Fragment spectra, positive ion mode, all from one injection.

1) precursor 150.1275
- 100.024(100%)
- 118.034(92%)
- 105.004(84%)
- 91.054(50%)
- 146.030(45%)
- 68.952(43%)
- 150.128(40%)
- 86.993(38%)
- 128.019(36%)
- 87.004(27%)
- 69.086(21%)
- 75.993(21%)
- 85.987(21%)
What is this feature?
Ion formula probably C10H16N+. Much of the strong signal is not assigned to this ion. Retention 652 s. Collision energy 40.

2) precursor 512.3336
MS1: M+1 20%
- 184.073(100%) = C5H15NO4P+
- 86.096(61%) = C5H12N+
- 125.000(36%) = C2H6O4P+
- 60.081(14%) = C3H10N+
- 104.107(4%) = C5H14NO+
- 71.018(3%)
- 70.052(3%)
- 310.278(3%)
- 139.023(3%)
What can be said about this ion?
C24H51NO8P+; most likely C24H50NO8P as [M+H]+. No structure assigned. Likely class: Glycerophospholipids. Estimated probability 0.84. Retention 653 s. Collision energy 40.
Candidates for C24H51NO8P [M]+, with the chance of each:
  CCCCCCCCCCCCCCCC(=O)OC(COO)COP(=O)(O)OCC[N+](C)(C)C (0.05)
  not listed (0.95)

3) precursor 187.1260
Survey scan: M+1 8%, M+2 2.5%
- 88.022(100%) = C3H6NS+ (loss of C6H13N)
- 118.967(35%)
- 119.975(25%)
- 83.086(25%) = C6H11+ (*C1CCCCC1)
- 84.960(21%)
- 55.055(16%) = C4H7+ (loss of C5H12N2S)
- 187.126(15%) = precursor
- 102.971(4%)
- 124.052(3%)
- 122.836(3%)
- 143.997(3%)
- 79.999(3%)
Identity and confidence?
[M+H]+ of C9H18N2S, probably 3-cyclohexyl-1,1-dimethylthiourea, CN(C)C(=S)NC1CCCCC1. Estimated probability 0.72. Retention 653 s. Collision energy 40.
Candidates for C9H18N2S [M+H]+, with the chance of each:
  3-cyclohexyl-1,1-dimethylthiourea, CN(C)C(=S)NC1CCCCC1 (0.72)
  not listed (0.28)

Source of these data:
Organism or sample type: Canis lupus familiaris
MS platform: Thermo Q Exactive Orbitrap
This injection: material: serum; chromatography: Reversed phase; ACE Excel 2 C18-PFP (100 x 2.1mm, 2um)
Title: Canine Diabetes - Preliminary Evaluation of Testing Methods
